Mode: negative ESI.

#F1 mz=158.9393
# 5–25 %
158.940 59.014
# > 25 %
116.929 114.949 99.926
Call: Likely inorganic or metal-containing ion. (p = 0.80). Eluted at 654 s. Energy setting: 77.

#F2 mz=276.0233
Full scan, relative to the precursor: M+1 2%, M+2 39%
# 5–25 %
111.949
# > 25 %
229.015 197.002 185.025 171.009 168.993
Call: Ranked ion formulas (unconfirmed): C14H8ClFNO2- 0.35. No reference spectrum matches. Eluted at 654 s. Energy setting: 77.

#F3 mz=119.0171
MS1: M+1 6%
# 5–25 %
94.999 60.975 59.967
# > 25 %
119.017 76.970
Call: Ion formula probably C4H7O2S-. (p = 0.51). Eluted at 654 s. Energy setting: 77.
Fragment ions: 60.975 CHOS- (loss of C3H6O); 76.970 CHO2S- (loss of C3H6); 119.017 C4H7O2S- precursor

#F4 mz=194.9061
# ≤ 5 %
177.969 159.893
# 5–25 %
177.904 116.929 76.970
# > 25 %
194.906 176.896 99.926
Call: Likely inorganic or metal-containing ion. (p = 0.80). Eluted at 654 s. Energy setting: 77.

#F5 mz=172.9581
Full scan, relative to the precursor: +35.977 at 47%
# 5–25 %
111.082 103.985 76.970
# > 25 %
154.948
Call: Likely inorganic or metal-containing ion. (p = 0.80). Eluted at 656 s. Energy setting: 77.

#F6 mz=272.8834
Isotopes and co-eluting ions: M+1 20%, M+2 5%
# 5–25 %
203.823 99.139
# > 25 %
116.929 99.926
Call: Likely inorganic or metal-containing ion. (p = 0.65). Eluted at 656 s. Energy setting: 77.

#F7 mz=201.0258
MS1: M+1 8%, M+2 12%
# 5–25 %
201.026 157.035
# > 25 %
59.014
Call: Ranked ion formulas (unconfirmed): C5H13O4S2- 0.16. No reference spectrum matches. Eluted at 657 s. Energy setting: 77.

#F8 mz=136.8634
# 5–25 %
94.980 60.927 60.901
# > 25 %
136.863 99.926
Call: Likely inorganic or metal-containing ion. A better scan would help confirm this. (p = 0.78) The spectrum may be mixed. Eluted at 657 s. Energy setting: 77.

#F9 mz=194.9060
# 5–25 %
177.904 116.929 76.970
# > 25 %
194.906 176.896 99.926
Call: Likely inorganic or metal-containing ion. (p = 0.80). Eluted at 658 s. Energy setting: 77.

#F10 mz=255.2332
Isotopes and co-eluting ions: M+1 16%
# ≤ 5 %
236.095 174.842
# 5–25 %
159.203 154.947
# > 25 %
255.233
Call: The ion is C16H31O2-. Eluted at 658 s. Energy setting: 77.

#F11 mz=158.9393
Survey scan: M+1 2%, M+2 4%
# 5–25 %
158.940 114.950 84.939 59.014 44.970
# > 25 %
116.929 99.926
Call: Likely inorganic or metal-containing ion. (p = 0.80). Eluted at 658 s. Energy setting: 77.

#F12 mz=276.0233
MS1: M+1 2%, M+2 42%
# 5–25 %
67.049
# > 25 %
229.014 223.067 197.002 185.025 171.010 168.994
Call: Ranked ion formulas (unconfirmed): C14H8ClFNO2- 0.32. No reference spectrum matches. Eluted at 658 s. Energy setting: 77.

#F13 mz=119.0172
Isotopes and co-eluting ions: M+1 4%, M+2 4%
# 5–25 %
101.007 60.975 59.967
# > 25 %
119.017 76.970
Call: Ion formula probably C4H7O2S-. (p = 0.51). Eluted at 658 s. Energy setting: 77.
Fragment ions: 60.975 CHOS- (loss of C3H6O); 76.970 CHO2S- (loss of C3H6); 101.007 C4H5OS- (loss of H2O); 119.017 C4H7O2S- precursor

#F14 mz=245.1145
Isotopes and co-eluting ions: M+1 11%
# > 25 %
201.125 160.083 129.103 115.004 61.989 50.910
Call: The ion is C10H17N2O5-. Likely class: Carboxylic acids and derivatives. (p = 1.00). Eluted at 658 s. Energy setting: 77.
Fragment ions: 115.004 C4H3O4-; 129.103 C6H13N2O-; 201.125 C9H17N2O3- (loss of CO2)

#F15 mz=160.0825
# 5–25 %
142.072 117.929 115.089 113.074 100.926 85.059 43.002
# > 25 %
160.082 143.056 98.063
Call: Mass differences fit NH3 to 143.056, H2O to 142.072. Formula: undetermined. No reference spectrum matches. Eluted at 658 s. Energy setting: 77.

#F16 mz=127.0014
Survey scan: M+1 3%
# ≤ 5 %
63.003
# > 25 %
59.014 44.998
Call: Probably not a sample metabolite as such: salt cluster ion, C3H4O4Na-. (p = 0.97). Eluted at 658 s. Energy setting: 77.

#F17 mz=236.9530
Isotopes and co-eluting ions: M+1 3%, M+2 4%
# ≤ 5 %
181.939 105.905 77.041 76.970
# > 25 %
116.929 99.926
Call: Likely inorganic or metal-containing ion. (p = 0.65). Eluted at 659 s. Energy setting: 77.

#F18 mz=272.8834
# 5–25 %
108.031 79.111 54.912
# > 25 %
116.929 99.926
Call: Likely inorganic or metal-containing ion. (p = 0.65). Eluted at 660 s. Energy setting: 77.

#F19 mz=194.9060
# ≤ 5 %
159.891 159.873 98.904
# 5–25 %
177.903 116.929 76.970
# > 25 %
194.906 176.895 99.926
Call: Likely inorganic or metal-containing ion. (p = 0.80). Eluted at 661 s. Energy setting: 77.

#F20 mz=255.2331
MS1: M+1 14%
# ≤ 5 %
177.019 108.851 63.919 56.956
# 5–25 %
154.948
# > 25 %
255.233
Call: The ion is C16H31O2-. Eluted at 661 s. Energy setting: 77.

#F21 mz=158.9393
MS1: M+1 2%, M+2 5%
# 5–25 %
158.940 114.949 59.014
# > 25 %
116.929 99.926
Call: Likely inorganic or metal-containing ion. (p = 0.80). Eluted at 661 s. Energy setting: 77.

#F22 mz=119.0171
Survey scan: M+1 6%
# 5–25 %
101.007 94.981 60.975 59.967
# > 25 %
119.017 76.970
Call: Ion formula probably C4H7O2S-. Likely class: Sulfonyls. (p = 0.51). Eluted at 661 s. Energy setting: 77.
Fragment ions: 60.975 CHOS- (loss of C3H6O); 76.970 CHO2S- (loss of C3H6); 101.007 C4H5OS- (loss of H2O); 119.017 C4H7O2S- precursor

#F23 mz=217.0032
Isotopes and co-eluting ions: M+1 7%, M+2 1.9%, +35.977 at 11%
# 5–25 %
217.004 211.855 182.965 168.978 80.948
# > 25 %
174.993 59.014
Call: Mass differences fit C2H2O to 174.993. Ranked ion formulas (unconfirmed): C4H11O6P2- 0.11. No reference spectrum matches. Eluted at 662 s. Energy setting: 77.

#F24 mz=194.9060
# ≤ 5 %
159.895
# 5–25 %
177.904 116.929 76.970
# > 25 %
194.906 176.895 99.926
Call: Likely inorganic or metal-containing ion. (p = 0.80). Eluted at 664 s. Energy setting: 77.

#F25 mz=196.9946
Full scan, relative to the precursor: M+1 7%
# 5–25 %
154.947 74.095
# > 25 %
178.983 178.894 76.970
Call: Likely inorganic or metal-containing ion. (p = 0.80). Eluted at 665 s. Energy setting: 77.

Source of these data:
Source: Escherichia coli
Mass spectrometer: Thermo Orbitrap Exploris 240
Sample metadata: strain: clinical isolate; time: 0 h; dose: 4x MIC; material: bacterial cell pellet
Project: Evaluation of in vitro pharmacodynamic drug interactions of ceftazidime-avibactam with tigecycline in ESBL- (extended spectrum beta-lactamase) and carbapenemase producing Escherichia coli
